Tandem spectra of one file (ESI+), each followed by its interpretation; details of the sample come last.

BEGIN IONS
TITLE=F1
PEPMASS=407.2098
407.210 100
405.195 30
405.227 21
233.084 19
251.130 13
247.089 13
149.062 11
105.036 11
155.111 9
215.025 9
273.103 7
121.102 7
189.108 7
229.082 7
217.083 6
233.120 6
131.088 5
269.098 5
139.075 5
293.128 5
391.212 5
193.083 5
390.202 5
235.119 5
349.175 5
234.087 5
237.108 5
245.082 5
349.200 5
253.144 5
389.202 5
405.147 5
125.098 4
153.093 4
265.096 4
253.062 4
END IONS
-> Tentative composition C22H31O7+. A better scan would help confirm this. Eluted at 252 s.

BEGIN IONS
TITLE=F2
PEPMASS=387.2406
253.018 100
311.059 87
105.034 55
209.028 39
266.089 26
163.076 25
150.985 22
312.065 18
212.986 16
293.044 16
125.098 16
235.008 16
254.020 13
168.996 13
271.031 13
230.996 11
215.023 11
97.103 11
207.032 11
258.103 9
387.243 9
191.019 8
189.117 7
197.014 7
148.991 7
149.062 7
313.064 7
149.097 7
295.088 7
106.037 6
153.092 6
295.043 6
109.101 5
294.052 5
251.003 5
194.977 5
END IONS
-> Composition C20H35O7+; not identified further. A better scan would help confirm this. Some main peaks are unassigned, so the spectrum may be mixed. Eluted at 279 s.

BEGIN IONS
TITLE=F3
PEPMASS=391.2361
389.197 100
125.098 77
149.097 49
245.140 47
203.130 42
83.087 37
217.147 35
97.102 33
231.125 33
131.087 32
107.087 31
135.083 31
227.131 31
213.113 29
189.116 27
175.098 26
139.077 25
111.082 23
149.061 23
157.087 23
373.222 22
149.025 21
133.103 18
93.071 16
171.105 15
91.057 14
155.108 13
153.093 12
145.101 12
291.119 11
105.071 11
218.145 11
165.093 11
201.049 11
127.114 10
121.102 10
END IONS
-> Tentative composition C19H35O8+. Eluted at 263 s.
Annotated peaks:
  373.222: C19H33O7+ (loss of H2O)
  245.140: C12H21O5+
  231.125: C11H19O5+
  213.113: C11H17O4+
  203.130: C10H19O4+
  175.098: C8H15O4+
  157.087: C8H13O3+
  155.108: C9H15O2+
  149.097: C10H13O+
  149.061: C9H9O2+
  149.025: C8H5O3+
  145.101: C11H13+
  139.077: C8H11O2+
  133.103: C10H13+
  131.087: C10H11+
  127.114: C8H15O+
  125.098: C8H13O+
  121.102: C9H13+
  111.082: C7H11O+
  107.087: C8H11+
  105.071: C8H9+
  97.102: C7H13+
  93.071: C7H9+
  83.087: C6H11+

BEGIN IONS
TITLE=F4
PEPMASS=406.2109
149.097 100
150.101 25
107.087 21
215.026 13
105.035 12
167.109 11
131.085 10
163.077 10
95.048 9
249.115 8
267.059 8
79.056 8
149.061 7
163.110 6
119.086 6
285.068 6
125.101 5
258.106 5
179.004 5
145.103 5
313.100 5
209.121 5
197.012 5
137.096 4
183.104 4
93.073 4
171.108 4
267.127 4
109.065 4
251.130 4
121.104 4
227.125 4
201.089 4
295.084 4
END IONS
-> Tentative composition C18H32NO9+. A better scan would help confirm this. Eluted at 270 s.
Annotated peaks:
  163.110: C11H15O+
  163.077: C10H11O2+
  149.097: C10H13O+
  149.061: C9H9O2+
  145.103: C11H13+
  137.096: C9H13O+
  131.085: C10H11+
  119.086: C9H11+
  107.087: C8H11+
  105.035: C7H5O+
  95.048: C6H7O+
  79.056: C6H7+

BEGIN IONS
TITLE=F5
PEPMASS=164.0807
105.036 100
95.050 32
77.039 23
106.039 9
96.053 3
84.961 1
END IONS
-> Tentative composition C10H11O2+. What was isolated is the M+1 isotope of that ion. Eluted at 268 s.

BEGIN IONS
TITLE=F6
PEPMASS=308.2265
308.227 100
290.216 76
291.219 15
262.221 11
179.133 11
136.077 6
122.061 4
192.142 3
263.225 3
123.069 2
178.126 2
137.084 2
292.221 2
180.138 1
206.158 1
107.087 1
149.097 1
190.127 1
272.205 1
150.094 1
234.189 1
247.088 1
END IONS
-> Precursor loses H2O to 290.216, CH2O2 to 262.221. Formula: undetermined. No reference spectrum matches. Eluted at 253 s.

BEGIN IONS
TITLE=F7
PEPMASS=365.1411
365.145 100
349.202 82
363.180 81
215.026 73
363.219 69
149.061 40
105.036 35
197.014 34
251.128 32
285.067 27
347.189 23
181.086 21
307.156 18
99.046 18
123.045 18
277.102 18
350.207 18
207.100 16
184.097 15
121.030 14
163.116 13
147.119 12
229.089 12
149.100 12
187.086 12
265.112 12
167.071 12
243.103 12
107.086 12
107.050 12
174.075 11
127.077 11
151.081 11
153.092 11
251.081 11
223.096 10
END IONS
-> Tentative composition C20H22NaO5+. A better scan would help confirm this. Eluted at 237 s.

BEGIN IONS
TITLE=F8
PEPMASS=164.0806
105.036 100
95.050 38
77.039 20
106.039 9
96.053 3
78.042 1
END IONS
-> Tentative composition C10H11O2+. What was isolated is the M+1 isotope of that ion. Eluted at 274 s.

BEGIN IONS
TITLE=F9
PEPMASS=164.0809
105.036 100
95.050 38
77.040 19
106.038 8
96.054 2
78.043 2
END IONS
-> Tentative composition C10H11O2+. What was isolated is the M+1 isotope of that ion. Eluted at 266 s.

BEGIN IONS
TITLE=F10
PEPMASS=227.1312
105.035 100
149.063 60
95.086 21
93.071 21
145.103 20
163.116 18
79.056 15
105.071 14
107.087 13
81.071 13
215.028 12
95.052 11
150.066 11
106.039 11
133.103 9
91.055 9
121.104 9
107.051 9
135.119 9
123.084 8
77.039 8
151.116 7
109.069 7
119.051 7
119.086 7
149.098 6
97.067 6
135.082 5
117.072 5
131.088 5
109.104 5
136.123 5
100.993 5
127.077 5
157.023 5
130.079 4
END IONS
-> Precursor loses CH2O2 + H2O to 163.116. Small ions: 107.087 C8H11+, 95.086 C7H11+, 93.071 C7H9+, 81.071 C6H9+, 79.056 C6H7+. Formula: undetermined. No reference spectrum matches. Eluted at 250 s.

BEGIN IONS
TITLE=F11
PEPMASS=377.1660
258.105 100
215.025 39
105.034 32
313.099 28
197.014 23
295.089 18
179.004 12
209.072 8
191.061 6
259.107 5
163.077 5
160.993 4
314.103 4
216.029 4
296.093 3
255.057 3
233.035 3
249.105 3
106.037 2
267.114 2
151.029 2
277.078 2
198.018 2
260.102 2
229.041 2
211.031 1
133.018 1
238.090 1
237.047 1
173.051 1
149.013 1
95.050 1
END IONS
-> Candidate ion formulas, none certain: C18H25N4O3S+, score 0.08. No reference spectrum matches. Eluted at 274 s.

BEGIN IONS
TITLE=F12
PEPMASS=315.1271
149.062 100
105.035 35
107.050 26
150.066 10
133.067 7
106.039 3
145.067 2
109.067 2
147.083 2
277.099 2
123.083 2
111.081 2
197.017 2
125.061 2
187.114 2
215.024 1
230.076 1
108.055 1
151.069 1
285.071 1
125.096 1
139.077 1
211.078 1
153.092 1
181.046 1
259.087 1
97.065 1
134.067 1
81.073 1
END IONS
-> Tentative composition C18H19O5+. A better scan would help confirm this. Some main peaks are unassigned, so the spectrum may be mixed. Eluted at 239 s.

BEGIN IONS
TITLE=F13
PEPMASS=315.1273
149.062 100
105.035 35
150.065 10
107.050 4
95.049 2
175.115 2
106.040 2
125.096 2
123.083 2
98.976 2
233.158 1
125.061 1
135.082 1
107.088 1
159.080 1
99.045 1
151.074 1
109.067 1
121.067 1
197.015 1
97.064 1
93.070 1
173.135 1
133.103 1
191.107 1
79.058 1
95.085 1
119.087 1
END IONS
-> Tentative composition C18H19O5+. Some main peaks are unassigned, so the spectrum may be mixed. Eluted at 246 s.

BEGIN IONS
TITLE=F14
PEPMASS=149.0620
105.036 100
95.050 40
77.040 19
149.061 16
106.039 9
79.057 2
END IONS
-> Candidate ion formulas, none certain: C6H13O2S+, score 0.23. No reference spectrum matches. Eluted at 243 s.

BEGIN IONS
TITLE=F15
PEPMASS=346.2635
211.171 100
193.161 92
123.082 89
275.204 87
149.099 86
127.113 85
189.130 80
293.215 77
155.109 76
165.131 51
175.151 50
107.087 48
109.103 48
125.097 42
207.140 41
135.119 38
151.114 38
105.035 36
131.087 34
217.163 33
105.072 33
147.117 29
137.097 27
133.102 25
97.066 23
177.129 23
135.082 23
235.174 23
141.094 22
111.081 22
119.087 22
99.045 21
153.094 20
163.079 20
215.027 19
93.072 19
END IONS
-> Likely formula C18H32O5 ([M+NH4]+, ion C18H36NO5+). Eluted at 259 s.
Annotated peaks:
  275.204: C18H27O2+ (loss of H9NO3)
  211.171: C13H23O2+
  189.130: C13H17O+
  177.129: C12H17O+
  147.117: C11H15+
  137.097: C9H13O+
  135.082: C9H11O+
  133.102: C10H13+
  131.087: C10H11+
  127.113: C8H15O+
  125.097: C8H13O+
  123.082: C8H11O+
  119.087: C9H11+
  111.081: C7H11O+
  109.103: C8H13+
  107.087: C8H11+
  105.035: C7H5O+
  99.045: C5H7O2+
  97.066: C6H9O+
  93.072: C7H9+

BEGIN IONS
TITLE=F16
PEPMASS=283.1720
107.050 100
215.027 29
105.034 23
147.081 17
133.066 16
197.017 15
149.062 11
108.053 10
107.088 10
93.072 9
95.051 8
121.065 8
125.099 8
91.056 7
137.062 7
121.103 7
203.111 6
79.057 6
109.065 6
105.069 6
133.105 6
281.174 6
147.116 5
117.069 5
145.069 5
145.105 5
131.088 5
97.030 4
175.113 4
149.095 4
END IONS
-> Tentative composition C19H23O2+. A better scan would help confirm this. Eluted at 245 s.
Annotated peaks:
  175.113: C12H15O+
  149.095: C10H13O+
  149.062: C9H9O2+
  147.116: C11H15+
  147.081: C10H11O+
  133.066: C9H9O+
  121.103: C9H13+
  121.065: C8H9O+
  117.069: C9H9+
  109.065: C7H9O+
  107.050: C7H7O+
  105.069: C8H9+
  105.034: C7H5O+
  97.030: C5H5O2+
  95.051: C6H7O+
  93.072: C7H9+

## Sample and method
Source: Homo sapiens
Mass spectrometer: maXis
Preparation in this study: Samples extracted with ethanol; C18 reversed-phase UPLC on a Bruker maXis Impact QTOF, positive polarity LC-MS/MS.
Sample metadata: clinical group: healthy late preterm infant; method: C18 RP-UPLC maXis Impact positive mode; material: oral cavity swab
